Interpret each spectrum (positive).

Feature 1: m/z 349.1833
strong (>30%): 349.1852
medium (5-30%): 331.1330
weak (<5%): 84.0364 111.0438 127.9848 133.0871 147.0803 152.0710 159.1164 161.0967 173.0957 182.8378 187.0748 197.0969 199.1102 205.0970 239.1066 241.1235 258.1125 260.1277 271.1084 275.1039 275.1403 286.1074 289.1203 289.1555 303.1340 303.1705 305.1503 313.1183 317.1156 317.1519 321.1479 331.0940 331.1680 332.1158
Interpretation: The ion is C14H30NaO8+. Another ion of the same compound would help confirm this. It comes off at 276 s.

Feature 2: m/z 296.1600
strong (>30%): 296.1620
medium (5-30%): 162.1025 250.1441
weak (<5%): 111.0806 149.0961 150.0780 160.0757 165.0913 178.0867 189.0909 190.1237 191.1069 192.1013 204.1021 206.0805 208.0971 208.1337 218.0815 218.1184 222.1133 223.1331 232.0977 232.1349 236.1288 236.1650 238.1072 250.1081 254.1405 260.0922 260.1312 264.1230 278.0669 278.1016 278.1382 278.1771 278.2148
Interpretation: Small ions: 165.0913 C10H13O2+, 162.1025 C9H12N3+, 149.0961 C10H13O+, 111.0806 C7H11O+. Formula candidates: C14H22N3O4+ (score 0.26, explains 67%). It comes off at 236 s.

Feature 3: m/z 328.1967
strong (>30%): 117.0545 [C5H9O3+]
medium (5-30%): 59.0490 [C3H7O+] 89.0595 [C4H9O2+] 133.0860 [C6H13O3+] 328.1920
weak (<5%): 87.0436 161.0803 161.0954 250.1062 310.1292
Interpretation: [M+NH4]+ of C13H26O8, probably COC(=O)COCCOCCOCCOCCOCCO. (p = 0.71). It comes off at 317 s.
Chance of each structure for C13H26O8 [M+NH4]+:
COC(=O)COCCOCCOCCOCCOCCO (0.71)
other (0.29)

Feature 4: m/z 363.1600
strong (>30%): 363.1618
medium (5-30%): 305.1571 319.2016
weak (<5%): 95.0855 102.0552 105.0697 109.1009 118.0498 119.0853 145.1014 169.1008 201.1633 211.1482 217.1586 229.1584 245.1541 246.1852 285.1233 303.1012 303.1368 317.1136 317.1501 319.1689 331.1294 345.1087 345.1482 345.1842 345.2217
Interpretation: Losses from the precursor: H2O to 345.1482. Small ions: 119.0853 C9H11+, 118.0498 C4H8NO3+, 109.1009 C8H13+, 105.0697 C8H9+, 95.0855 C7H11+. It comes off at 277 s.

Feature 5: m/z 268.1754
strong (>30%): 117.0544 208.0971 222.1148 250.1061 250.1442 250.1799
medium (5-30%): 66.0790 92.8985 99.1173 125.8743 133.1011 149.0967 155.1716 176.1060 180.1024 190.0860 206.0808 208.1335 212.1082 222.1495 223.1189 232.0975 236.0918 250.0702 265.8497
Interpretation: Ion formula probably C11H26NO6+. This spectrum alone may not be enough to confirm it. It comes off at 209 s.

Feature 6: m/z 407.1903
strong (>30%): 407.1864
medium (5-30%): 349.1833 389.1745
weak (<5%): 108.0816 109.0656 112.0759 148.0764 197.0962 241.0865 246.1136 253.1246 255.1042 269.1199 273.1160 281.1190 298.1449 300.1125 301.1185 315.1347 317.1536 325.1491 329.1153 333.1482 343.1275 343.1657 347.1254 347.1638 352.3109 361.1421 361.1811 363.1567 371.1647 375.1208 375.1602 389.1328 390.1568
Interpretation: Small ions: 112.0759 C6H10NO+. It comes off at 291 s.

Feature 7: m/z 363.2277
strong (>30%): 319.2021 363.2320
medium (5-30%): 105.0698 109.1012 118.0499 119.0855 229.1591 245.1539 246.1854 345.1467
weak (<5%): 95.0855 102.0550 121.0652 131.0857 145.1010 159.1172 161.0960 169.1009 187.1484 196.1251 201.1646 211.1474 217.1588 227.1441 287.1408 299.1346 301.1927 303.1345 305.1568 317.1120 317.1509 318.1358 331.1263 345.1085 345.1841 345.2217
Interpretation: Formula candidates: C20H31N2O4+ (score 0.55, explains 77%). The first would be C20H30N2O4 as [M+H]+. If C20H31N2O4+: fragments: 319.2021 C18H27N2O3+, 246.1854 C16H24NO+, 245.1539 C16H21O2+, 229.1591 C16H21O+, 217.1588 C15H21O+, 211.1474 C16H19+, 201.1646 C15H21+, 187.1484 C14H19+, 169.1009 C13H13+, 145.1010 C11H13+, 121.0652 C8H9O+, 119.0855 C9H11+, 118.0499 C4H8NO3+, 109.1012 C8H13+, 105.0698 C8H9+, 102.0550 C4H8NO2+, 95.0855 C7H11+. It comes off at 286 s.

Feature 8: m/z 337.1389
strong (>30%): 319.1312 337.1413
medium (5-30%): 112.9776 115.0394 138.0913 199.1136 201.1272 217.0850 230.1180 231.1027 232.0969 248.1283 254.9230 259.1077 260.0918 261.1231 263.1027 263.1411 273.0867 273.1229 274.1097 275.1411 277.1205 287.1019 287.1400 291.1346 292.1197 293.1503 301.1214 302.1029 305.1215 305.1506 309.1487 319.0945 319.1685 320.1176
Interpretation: Ion formula probably C16H21N2O6+. This scan alone may not settle the call. It comes off at 293 s.

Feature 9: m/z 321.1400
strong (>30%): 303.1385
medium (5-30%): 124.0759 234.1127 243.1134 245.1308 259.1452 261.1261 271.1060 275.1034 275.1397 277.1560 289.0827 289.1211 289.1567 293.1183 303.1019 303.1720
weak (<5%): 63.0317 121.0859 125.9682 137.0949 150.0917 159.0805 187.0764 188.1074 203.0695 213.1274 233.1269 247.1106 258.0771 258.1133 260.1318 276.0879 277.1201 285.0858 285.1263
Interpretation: Reads as calcium adduct ion (CaC11H27N3O3S+). (p = 0.54). It comes off at 215 s.

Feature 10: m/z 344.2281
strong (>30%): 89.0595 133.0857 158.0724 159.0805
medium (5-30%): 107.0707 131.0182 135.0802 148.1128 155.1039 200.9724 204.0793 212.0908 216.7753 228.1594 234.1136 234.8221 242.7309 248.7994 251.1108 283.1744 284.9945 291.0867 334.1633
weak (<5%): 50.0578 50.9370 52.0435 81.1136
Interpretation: Small ions: 135.0802 C9H11O+, 133.0857 C6H13O3+, 107.0707 C4H11O3+, 89.0595 C4H9O2+. Possible markers: 133.0857 (polyethylene glycol unit), 89.0595 (polyethylene glycol unit). It comes off at 224 s.

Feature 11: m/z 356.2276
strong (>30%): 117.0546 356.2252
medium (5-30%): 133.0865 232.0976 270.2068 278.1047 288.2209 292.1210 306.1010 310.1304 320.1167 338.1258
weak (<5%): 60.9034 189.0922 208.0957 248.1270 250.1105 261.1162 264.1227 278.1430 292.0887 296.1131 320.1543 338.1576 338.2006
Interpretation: Small ions: 133.0865 C6H13O3+, 117.0546 C5H9O3+. Possible markers: 133.0865 (polyethylene glycol unit). It comes off at 293 s.

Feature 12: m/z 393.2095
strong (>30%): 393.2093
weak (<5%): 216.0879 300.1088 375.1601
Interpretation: Ion formula probably C16H34NaO9+. This scan alone may not settle the call. It comes off at 298 s.

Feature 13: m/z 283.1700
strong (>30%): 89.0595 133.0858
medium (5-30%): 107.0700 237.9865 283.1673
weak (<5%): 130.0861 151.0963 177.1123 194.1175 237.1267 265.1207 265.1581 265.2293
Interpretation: Small ions: 133.0858 C6H13O3+, 107.0700 C4H11O3+, 89.0595 C4H9O2+. Possible markers: 133.0858 (polyethylene glycol unit), 89.0595 (polyethylene glycol unit). It comes off at 211 s.

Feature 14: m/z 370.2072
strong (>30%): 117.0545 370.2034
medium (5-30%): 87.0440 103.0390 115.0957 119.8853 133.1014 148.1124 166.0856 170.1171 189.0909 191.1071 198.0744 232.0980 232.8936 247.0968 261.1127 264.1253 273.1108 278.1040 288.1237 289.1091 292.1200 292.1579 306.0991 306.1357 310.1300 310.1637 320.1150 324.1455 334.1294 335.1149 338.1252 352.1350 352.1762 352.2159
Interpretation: Small ions: 148.1124 C10H14N+, 133.1014 C10H13+, 117.0545 C5H9O3+, 103.0390 C4H7O3+, 87.0440 C4H7O2+. It comes off at 328 s.

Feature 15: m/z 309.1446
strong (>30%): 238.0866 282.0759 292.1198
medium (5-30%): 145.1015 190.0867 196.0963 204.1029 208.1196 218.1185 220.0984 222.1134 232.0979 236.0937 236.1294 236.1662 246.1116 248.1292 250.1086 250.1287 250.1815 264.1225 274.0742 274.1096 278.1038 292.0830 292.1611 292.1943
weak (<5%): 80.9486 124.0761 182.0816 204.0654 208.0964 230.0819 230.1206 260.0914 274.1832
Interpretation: Ion formula probably C15H21N2O5+. This scan alone may not settle the call. It comes off at 282 s.

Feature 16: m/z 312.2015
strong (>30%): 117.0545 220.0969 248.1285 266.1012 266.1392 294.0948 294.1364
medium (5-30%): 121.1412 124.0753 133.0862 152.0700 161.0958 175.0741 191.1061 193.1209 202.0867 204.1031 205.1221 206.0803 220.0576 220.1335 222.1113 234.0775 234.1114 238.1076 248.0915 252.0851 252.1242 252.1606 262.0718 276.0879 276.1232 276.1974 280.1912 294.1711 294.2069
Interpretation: Ion formula probably C13H30NO7+. This scan alone may not settle the call. It comes off at 237 s.

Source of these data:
Source given for the study: environmental samples
Mass spectrometer: Q Exactive
Preparation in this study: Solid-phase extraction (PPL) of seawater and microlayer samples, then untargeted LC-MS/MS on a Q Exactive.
Extract: solid-phase extraction (PPL)
Setting: seaspray mesocosm
Material: total organic matter
Study: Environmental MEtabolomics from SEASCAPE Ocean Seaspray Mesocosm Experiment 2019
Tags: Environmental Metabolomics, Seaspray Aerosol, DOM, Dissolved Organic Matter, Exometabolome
